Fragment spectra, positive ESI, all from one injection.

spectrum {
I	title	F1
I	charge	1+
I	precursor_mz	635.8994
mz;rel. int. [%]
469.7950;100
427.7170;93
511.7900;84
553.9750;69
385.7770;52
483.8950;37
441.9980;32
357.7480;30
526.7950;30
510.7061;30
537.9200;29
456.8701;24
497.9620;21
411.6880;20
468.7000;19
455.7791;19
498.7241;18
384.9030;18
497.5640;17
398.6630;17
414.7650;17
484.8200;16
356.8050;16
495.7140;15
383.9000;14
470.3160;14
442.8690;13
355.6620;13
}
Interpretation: Reads as inorganic or metal-containing ion. RT 53.1 min.

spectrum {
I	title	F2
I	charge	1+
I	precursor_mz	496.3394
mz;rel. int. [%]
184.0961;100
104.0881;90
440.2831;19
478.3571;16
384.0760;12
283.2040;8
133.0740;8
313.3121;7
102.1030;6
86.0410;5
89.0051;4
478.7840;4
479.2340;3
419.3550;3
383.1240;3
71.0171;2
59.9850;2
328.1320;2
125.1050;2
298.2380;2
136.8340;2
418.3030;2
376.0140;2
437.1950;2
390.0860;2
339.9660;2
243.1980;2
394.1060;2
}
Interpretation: Tentative composition C24H51NO7P+. RT 53.2 min.

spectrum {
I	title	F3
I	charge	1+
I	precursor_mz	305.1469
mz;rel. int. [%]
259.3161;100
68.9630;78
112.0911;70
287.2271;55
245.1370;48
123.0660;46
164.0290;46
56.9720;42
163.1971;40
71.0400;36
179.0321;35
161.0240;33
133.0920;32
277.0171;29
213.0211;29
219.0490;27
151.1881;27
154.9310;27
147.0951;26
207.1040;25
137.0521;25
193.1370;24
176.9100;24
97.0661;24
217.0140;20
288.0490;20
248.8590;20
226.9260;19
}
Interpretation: Tentative composition C14H22N2NaO4+. This ion alone may not settle the call. Some main peaks are unassigned, so the spectrum may be mixed. RT 53.2 min.

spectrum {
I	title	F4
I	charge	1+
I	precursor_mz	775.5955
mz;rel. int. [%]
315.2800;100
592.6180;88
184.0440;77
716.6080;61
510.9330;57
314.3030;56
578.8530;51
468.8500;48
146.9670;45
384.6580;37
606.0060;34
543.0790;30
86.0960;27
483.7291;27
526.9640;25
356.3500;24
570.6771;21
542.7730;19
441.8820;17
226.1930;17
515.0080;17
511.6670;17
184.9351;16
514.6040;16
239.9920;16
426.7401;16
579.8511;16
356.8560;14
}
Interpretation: Peaks explained: 356.3500 C22H46NO2+, 86.0960 C5H12N+. Ion C42H84N2O8P+, likely [M+NH4]+ of C42H80NO8P; structure open. Some main peaks are unassigned, so the spectrum may be mixed. RT 53.2 min.

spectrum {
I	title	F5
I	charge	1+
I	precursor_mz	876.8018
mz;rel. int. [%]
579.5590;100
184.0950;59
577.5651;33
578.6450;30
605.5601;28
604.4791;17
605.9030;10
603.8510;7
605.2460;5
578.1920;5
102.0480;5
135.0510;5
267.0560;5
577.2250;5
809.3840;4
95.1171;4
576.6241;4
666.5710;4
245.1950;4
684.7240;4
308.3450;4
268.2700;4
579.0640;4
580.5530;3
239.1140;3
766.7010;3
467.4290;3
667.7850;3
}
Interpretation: Tentative composition C55H106NO6+. RT 53.2 min.

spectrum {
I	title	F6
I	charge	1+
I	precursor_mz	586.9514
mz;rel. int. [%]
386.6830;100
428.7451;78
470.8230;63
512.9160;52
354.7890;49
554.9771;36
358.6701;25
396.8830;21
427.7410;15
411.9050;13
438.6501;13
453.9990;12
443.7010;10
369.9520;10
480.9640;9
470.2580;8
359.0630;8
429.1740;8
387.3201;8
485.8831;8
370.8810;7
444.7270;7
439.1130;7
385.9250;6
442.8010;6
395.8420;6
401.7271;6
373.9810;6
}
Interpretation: Reads as inorganic or metal-containing ion. RT 53.2 min.

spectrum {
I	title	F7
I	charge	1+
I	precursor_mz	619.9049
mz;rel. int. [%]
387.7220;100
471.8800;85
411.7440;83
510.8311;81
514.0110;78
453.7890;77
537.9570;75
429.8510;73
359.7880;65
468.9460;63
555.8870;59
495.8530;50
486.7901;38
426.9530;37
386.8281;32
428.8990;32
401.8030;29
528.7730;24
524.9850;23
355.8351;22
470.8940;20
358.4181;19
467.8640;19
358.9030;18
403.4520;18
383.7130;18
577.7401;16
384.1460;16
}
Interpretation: Reads as inorganic or metal-containing ion. RT 53.2 min.

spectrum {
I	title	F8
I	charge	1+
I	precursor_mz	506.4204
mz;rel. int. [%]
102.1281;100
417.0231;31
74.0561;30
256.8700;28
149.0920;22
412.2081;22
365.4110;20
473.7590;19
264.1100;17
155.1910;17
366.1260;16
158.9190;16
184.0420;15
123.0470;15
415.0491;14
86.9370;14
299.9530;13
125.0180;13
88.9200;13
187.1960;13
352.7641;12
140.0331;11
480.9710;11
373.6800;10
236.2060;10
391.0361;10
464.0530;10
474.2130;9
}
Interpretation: Fragments: 140.0331 C6H6NO3+, 102.1281 C6H16N+. Tentative composition C31H56NO4+. RT 53.2 min.

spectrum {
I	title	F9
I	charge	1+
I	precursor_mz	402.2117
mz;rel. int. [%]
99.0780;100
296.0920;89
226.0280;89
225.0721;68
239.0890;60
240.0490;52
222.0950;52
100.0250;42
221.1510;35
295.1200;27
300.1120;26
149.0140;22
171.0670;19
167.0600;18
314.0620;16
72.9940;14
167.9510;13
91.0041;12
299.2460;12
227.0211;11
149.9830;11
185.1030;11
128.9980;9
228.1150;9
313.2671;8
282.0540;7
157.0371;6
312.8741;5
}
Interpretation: Reads as siloxane background ion. A better scan would help confirm this. RT 53.3 min.

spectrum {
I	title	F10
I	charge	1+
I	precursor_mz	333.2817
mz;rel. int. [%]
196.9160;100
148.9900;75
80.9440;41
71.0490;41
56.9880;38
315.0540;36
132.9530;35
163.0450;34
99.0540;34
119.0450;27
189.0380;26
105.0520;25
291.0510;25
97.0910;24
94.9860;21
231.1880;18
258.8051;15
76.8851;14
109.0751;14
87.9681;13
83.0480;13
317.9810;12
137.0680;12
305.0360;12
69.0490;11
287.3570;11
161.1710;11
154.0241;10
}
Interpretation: Unknown. RT 53.3 min.

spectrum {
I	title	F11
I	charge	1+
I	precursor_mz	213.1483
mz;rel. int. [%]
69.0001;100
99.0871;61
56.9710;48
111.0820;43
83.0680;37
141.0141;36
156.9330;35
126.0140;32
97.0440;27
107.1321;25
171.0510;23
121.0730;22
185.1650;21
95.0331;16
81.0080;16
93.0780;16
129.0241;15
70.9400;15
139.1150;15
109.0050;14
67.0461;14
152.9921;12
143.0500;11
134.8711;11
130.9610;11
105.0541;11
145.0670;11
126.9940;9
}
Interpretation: No confident match or formula. RT 53.3 min.

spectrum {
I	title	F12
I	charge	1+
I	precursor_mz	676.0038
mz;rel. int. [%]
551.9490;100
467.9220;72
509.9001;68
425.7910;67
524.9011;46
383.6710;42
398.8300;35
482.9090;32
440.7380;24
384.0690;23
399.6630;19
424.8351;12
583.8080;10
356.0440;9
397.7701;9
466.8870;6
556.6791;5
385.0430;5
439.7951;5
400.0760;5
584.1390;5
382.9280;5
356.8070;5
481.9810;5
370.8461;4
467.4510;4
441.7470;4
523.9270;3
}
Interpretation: Reads as inorganic or metal-containing ion. RT 53.3 min.

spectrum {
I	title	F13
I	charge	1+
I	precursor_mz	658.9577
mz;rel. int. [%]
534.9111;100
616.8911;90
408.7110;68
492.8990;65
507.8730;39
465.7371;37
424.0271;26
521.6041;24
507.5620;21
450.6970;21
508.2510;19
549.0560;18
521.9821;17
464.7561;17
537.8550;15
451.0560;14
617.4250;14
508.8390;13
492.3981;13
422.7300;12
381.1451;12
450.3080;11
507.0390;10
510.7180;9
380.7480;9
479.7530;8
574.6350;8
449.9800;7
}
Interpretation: Reads as inorganic or metal-containing ion. RT 53.3 min.

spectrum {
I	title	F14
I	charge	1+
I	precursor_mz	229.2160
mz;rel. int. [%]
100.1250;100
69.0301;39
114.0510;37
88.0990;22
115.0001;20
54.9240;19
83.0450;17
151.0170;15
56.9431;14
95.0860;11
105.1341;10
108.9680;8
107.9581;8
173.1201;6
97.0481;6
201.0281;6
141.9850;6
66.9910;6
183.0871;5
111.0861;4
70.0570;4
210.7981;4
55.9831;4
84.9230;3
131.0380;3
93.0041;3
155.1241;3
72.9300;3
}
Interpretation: Tentative composition C14H29O2+. RT 53.3 min.

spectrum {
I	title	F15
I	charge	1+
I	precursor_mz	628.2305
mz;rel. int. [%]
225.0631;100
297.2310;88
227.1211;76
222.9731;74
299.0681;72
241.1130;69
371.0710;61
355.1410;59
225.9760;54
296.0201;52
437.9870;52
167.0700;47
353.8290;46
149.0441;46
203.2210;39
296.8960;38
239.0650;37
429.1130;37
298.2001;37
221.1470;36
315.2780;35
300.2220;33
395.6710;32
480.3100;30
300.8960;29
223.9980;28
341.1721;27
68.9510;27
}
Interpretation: Not annotated. RT 53.3 min.

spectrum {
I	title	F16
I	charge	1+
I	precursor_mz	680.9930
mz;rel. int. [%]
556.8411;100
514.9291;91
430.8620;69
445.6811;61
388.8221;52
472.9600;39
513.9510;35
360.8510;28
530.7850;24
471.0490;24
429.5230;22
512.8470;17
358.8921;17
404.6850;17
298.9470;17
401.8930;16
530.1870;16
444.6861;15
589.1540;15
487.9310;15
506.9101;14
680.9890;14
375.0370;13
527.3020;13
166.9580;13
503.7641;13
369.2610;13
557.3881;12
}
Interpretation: Reads as inorganic or metal-containing ion. RT 53.3 min.

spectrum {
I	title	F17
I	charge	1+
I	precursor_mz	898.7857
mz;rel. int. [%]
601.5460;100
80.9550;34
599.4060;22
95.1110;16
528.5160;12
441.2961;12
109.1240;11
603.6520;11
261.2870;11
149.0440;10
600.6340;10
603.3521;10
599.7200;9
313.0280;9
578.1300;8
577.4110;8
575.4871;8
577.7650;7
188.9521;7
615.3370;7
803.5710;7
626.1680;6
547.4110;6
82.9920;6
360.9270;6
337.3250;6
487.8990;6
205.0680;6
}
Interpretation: Tentative composition C57H104NO6+. RT 53.3 min.

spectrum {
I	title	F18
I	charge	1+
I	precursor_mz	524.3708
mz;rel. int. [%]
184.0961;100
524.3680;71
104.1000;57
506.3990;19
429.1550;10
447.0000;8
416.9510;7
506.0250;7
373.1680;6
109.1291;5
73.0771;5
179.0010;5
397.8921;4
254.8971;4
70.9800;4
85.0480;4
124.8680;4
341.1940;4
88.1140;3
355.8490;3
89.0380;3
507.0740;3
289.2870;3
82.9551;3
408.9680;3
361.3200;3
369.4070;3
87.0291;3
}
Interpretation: Tentative composition C26H55NO7P+. RT 53.3 min.

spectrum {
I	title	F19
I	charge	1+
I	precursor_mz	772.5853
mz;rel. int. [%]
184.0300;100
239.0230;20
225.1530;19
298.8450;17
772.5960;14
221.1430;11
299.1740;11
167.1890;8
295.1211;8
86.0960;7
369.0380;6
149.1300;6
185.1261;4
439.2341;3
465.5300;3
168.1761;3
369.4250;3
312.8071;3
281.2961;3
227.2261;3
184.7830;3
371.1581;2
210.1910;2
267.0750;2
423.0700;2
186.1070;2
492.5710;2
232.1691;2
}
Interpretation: Tentative composition C43H83NO8P+. RT 53.3 min.

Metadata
Species: Homo sapiens
Mass spectrometer: Orbitrap Eclipse
Study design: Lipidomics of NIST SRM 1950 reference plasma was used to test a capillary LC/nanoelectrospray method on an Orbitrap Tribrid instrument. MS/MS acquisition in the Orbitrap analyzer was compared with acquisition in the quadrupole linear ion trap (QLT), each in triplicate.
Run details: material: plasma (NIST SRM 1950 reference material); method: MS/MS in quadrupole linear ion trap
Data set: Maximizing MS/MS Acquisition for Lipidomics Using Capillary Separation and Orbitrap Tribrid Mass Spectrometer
